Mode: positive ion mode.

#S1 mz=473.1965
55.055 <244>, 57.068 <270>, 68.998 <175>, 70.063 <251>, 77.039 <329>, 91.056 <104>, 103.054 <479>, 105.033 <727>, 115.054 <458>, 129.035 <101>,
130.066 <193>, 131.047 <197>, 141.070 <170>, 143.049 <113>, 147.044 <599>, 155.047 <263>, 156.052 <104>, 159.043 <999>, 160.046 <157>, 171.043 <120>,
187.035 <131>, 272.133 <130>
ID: Small ions: 141.070 C11H9+, 130.066 C9H8N+, 77.039 C6H5+, 70.063 C4H8N+, 55.055 C4H7+. Commonly read as 130.066 (indole methylene), 70.063 (proline immonium), though other structures fit. No formula scored well. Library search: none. Elutes at 2.7 min.

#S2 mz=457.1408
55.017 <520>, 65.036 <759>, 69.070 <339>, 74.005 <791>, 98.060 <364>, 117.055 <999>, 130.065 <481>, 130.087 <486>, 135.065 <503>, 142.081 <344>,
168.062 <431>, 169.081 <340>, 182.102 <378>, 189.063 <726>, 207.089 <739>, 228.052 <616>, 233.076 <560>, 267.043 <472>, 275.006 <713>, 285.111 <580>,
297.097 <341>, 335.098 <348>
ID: Small ions: 130.087 C6H12NO2+, 69.070 C5H9+, 55.017 C3H3O+. Ranked ion formulas (unconfirmed): C23H25N2O6S+ (score 0.13, explains 94%). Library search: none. Elutes at 1.5 min.

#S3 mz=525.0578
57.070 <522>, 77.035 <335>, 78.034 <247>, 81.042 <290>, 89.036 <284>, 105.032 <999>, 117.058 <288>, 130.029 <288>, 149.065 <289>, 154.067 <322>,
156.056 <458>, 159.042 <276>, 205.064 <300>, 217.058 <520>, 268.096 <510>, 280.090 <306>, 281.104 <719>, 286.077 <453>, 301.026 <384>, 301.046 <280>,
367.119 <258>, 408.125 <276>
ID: Small ions: 57.070 C4H9+. No formula scored well. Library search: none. Elutes at 1.9 min.

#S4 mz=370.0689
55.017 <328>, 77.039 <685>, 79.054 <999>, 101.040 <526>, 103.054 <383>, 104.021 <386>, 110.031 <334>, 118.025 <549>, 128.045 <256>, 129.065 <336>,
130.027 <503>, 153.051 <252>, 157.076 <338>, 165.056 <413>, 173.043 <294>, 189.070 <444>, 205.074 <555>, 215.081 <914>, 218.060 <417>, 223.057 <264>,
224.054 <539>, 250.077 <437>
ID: Small ions: 79.054 C6H7+, 77.039 C6H5+, 55.017 C3H3O+. Ranked ion formulas (unconfirmed): C14H16N3O7S+ (score 0.48, explains 100%). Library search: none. Elutes at 1.7 min.

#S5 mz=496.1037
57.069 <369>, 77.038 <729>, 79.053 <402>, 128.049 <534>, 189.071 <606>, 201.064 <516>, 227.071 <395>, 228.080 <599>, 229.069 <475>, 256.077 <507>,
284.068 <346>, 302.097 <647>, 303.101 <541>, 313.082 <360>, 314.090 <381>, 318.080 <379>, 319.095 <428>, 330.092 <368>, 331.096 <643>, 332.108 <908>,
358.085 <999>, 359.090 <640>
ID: Small ions: 57.069 C4H9+. Ranked ion formulas (unconfirmed): C25H22NO8S+ (score 0.19, explains 100%). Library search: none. Elutes at 1.9 min.

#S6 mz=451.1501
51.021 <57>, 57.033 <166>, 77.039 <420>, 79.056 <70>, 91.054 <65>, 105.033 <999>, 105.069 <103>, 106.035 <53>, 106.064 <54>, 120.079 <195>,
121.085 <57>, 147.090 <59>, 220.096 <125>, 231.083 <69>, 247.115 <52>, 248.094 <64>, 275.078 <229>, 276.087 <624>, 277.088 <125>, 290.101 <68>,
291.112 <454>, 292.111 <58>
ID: Small ions: 77.039 C6H5+, 57.033 C3H5O+. No formula scored well. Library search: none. Elutes at 1.4 min.

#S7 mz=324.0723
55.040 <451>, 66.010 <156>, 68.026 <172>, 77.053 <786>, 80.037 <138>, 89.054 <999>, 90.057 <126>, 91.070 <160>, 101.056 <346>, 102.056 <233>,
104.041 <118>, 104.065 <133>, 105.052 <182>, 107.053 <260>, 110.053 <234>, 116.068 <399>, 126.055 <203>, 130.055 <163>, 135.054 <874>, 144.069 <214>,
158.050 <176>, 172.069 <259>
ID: Small ions: 102.056 C4H8NO2+. No formula scored well. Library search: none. Elutes at 0.9 min.

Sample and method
Species: Antarctic bacteria
MS platform: Agilent QTOF
Medium: YES
Data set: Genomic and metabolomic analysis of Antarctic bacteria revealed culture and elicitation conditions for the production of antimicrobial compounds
Keywords: Metabolome, Antarctic, Bacteria
Repository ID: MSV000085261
